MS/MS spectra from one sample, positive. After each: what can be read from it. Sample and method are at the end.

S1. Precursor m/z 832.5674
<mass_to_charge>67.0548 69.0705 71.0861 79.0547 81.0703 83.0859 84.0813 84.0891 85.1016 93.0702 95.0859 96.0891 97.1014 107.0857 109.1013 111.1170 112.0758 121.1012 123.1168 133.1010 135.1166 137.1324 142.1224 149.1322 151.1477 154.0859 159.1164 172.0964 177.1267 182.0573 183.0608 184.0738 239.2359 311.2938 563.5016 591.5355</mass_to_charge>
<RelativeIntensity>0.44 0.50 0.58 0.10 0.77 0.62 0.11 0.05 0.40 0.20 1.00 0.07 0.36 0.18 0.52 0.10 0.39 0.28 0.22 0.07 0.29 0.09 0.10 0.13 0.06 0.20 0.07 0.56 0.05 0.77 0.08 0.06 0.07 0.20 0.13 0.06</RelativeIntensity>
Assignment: Small ions: 137.1324 C10H17+, 135.1166 C10H15+, 133.1010 C10H13+, 123.1168 C9H15+, 121.1012 C9H13+, 112.0758 C6H10NO+, 111.1170 C8H15+, 109.1013 C8H13+, 107.0857 C8H11+, 97.1014 C7H13+, 95.0859 C7H11+, 93.0702 C7H9+, 85.1016 C6H13+, 84.0813 C5H10N+, 83.0859 C6H11+, 81.0703 C6H9+, 79.0547 C6H7+, 71.0861 C5H11+, 69.0705 C5H9+, 67.0548 C5H7+. tR 17.4 min.

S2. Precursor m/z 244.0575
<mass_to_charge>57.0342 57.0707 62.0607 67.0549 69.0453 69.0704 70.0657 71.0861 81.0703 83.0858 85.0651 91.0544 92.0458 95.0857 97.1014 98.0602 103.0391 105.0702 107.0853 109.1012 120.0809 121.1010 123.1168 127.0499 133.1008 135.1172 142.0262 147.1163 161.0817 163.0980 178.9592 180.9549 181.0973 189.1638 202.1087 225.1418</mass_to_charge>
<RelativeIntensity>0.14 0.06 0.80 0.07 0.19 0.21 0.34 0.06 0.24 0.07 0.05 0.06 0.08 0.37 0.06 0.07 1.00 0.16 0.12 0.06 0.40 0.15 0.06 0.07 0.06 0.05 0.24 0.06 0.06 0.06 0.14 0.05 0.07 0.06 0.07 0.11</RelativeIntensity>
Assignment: Small ions: 120.0809 C8H10N+, 105.0702 C8H9+, 103.0391 C4H7O3+, 98.0602 C5H8NO+, 91.0544 C7H7+, 85.0651 C5H9O+, 81.0703 C6H9+, 70.0657 C4H8N+, 69.0704 C5H9+, 69.0453 C3H5N2+, 67.0549 C5H7+, 62.0607 C2H8NO+, 57.0342 C3H5O+. Possible markers: 120.0809 (phenylalanine immonium), 70.0657 (proline immonium). tR 17.4 min.

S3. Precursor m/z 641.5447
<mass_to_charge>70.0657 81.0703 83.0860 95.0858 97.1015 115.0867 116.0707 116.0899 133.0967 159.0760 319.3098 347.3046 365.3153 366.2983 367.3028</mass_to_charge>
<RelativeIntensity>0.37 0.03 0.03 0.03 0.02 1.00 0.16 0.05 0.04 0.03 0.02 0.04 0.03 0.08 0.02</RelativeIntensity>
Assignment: Small ions: 116.0707 C5H10NO2+, 115.0867 C5H11N2O+, 70.0657 C4H8N+. Possible markers: 70.0657 (proline immonium). tR 17.5 min.

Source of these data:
Organism or sample type: Nostoc punctiforme
Acquired on: Q Exactive
Preparation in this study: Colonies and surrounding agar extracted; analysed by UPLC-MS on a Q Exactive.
Sample metadata: strain: ATCC 29133 (PCC 73102); medium: BG110 agar (no nitrogen); extract: colony and surrounding agar; genotype: wild type
Study: Nostoc punctiforme ATCC 29133
